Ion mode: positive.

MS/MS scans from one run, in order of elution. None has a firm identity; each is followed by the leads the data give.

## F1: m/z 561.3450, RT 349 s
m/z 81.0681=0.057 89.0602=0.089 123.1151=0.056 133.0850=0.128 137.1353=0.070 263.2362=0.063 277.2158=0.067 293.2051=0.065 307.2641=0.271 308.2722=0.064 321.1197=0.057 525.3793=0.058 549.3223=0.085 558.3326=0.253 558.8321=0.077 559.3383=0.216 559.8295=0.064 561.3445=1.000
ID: Tentative composition C32H49O8+. A better scan would help confirm this.

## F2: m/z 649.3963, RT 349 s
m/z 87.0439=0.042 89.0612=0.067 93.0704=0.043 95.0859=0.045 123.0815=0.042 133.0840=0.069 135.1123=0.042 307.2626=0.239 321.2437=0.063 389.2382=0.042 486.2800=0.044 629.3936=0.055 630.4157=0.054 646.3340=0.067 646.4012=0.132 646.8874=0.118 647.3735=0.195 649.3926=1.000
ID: Low-mass fragments fit 135.1123 C5H15N2O2+, 95.0859 C7H11+, 93.0704 C7H9+, 87.0439 C4H7O2+. Formula: undetermined. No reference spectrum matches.

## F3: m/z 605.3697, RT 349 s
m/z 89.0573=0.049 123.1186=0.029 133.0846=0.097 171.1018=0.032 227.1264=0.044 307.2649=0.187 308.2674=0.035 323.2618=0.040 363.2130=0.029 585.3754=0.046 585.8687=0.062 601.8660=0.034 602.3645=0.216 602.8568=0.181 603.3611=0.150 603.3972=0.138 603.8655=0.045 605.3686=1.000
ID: Tentative composition C34H53O9+. A better scan would help confirm this.

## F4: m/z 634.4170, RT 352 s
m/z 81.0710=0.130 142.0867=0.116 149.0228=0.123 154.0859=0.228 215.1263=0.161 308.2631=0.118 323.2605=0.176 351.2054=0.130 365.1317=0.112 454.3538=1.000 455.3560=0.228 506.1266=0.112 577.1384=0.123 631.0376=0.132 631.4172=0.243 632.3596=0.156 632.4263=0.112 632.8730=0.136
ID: Neutral losses: C6H12O6 to 454.3538. Low-mass fragments fit 154.0859 C8H12NO2+, 142.0867 C7H12NO2+. Formula: undetermined. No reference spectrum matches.

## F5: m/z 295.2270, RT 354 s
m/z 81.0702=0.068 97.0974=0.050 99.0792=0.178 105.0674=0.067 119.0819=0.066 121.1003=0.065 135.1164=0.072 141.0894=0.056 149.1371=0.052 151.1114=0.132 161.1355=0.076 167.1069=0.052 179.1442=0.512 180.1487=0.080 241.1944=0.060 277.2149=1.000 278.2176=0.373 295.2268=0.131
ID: A weak lead: FA 18:3;O, C18H30O3, [M+H]+. A better scan would help confirm this.
Peaks: m/z 81.0702 C6H9+ | m/z 121.1003 C9H13+ (C9H18O3 lost) | m/z 135.1164 C10H15+ (C8H16O3 lost) | m/z 151.1114 C10H15O+ (C8H16O2 lost) | m/z 167.1069 C10H15O2+ (C8H16O lost) | m/z 241.1944 C18H25+ (3 H2O lost) | m/z 277.2149 C18H29O2+ (H2O lost) | m/z 295.2268 C18H31O3+ (precursor)

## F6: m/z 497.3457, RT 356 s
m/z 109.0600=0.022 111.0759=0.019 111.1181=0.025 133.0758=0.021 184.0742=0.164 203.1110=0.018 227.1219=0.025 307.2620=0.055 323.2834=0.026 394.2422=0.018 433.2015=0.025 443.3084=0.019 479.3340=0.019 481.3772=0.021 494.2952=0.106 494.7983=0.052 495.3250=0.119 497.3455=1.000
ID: Neutral losses: H2O to 479.3340. Low-mass fragments fit 133.0758 C8H9N2+. Formula: undetermined. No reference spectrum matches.

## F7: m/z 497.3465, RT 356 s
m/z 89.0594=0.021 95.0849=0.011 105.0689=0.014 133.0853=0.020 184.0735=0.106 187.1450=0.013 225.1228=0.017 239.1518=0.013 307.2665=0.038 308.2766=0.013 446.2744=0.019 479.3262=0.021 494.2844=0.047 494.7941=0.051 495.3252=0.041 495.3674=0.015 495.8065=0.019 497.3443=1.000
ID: Low-mass fragments fit 95.0849 C7H11+, 89.0594 C4H9O2+. Formula: undetermined. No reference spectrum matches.

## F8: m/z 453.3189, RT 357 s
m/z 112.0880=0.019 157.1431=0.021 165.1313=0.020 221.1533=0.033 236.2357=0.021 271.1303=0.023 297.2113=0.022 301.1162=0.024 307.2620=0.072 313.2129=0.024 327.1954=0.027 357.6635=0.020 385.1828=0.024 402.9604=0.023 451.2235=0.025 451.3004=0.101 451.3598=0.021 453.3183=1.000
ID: Tentative composition C24H46NaO6+. A better scan would help confirm this.

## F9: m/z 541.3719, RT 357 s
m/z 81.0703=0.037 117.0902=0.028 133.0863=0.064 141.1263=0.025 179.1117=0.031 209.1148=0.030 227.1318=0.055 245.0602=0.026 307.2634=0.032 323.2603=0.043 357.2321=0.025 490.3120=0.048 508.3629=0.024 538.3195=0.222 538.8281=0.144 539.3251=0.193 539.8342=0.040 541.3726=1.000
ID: Low-mass fragments fit 133.0863 C6H13O3+, 81.0703 C6H9+. Formula: undetermined. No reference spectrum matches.

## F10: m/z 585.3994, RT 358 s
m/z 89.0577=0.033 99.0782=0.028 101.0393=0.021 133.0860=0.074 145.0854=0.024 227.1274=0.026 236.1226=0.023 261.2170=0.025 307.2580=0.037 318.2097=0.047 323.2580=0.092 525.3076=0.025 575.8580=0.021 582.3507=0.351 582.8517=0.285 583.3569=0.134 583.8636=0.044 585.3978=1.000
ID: Low-mass fragments fit 133.0860 C6H13O3+. Formula: undetermined. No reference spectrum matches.

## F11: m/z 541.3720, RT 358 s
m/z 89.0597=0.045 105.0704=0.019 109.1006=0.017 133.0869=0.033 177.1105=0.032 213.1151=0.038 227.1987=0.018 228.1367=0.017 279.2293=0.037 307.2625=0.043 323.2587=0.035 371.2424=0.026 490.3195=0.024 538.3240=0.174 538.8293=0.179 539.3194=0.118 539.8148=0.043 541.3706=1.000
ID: Tentative composition C28H54NaO8+. The call may need more than this one scan.

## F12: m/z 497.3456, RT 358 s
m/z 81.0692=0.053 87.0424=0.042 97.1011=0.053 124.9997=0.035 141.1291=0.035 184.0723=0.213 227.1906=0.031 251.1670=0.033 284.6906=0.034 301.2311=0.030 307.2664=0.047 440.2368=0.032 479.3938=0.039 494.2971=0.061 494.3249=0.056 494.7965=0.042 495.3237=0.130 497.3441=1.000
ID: Low-mass fragments fit 97.1011 C7H13+, 81.0692 C6H9+. Formula: undetermined. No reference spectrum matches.

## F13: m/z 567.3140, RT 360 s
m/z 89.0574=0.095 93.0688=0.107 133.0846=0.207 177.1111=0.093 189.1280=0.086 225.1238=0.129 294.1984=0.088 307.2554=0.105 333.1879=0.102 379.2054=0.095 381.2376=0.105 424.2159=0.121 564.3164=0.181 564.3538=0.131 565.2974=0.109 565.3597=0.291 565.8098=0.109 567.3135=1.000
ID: Ion formula C28H48NaO10+; adduct and structure open. This ion alone may not settle the call.

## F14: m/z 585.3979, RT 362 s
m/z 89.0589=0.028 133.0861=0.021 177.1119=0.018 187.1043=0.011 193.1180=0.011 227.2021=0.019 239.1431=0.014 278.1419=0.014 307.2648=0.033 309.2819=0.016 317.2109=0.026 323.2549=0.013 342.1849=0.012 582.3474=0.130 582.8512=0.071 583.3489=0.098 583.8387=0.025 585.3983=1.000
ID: Low-mass fragments fit 133.0861 C6H13O3+, 89.0589 C4H9O2+. Formula: undetermined. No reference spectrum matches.

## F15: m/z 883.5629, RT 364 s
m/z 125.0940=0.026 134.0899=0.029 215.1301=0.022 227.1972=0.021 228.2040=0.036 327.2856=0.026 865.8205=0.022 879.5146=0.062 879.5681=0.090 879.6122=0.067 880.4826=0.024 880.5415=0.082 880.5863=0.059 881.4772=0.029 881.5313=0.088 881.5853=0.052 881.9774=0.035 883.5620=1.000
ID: Tentative composition C42H84NaO17+. This ion alone may not settle the call.

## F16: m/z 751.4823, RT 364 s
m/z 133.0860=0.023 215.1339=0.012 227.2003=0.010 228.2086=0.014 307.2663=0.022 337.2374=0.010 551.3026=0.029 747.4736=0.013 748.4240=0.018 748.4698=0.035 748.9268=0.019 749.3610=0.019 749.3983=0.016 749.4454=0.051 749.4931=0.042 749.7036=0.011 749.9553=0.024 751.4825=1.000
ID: Tentative composition C36H72NaO14+. A better scan would help confirm this.

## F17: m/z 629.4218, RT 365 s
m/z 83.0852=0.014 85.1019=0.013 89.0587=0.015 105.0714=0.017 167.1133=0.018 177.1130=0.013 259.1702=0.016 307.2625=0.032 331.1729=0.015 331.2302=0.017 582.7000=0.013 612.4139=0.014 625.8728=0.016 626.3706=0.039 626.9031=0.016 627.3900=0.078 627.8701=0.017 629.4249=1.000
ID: Low-mass fragments fit 83.0852 C6H11+. Formula: undetermined. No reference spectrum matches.

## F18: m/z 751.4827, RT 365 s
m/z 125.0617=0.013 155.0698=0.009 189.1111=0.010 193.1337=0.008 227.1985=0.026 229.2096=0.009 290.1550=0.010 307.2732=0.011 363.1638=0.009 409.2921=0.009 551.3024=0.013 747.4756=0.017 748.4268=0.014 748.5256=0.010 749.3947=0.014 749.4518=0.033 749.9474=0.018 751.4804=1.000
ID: Tentative composition C36H72NaO14+. A better scan would help confirm this.

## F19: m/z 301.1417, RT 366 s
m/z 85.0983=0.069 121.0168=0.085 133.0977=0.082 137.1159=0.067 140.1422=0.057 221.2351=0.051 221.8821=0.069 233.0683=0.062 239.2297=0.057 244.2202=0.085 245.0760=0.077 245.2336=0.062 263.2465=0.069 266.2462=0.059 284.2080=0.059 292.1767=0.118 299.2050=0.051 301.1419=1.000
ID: Tentative composition C16H22NaO4+. A better scan would help confirm this.

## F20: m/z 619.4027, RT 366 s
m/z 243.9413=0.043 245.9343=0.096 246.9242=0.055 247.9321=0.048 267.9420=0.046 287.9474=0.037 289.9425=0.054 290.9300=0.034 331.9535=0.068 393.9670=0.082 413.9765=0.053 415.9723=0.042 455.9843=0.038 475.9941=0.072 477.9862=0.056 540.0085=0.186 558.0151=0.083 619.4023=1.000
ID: Tentative composition C30H60NaO11+. A better scan would help confirm this.

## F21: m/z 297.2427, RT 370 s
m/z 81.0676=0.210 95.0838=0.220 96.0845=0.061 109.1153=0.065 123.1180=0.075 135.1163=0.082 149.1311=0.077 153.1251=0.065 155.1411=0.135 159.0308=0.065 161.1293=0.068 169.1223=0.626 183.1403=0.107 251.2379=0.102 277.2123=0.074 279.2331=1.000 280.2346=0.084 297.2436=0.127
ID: Ion formula C18H33O3+; adduct and structure open. A better scan would help confirm this.

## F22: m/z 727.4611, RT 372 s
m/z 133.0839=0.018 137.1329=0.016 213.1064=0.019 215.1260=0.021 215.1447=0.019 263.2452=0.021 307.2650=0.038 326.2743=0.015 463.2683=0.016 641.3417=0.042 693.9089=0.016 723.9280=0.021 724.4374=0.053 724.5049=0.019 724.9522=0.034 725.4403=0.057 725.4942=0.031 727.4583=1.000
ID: Tentative composition C39H67O12+. A better scan would help confirm this.

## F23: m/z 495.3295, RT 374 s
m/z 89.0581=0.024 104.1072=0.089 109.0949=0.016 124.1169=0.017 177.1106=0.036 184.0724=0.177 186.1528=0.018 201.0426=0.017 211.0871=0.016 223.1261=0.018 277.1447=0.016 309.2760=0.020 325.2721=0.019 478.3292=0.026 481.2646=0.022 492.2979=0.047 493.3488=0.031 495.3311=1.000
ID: Low-mass fragments fit 104.1072 C5H14NO+. Formula: undetermined. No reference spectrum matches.

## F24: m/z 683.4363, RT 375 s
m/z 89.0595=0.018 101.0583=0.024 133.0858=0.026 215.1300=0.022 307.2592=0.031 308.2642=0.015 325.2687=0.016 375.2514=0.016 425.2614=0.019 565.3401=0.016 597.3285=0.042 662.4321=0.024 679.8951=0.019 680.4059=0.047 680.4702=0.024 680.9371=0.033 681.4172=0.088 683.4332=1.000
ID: Tentative composition C37H63O11+. A better scan would help confirm this.

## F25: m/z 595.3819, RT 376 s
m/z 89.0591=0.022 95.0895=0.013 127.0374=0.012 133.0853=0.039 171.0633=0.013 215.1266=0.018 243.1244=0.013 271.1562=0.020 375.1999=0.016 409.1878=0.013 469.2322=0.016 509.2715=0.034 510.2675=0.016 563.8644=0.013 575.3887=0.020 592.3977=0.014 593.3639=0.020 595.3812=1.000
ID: Tentative composition C33H55O9+. A better scan would help confirm this.
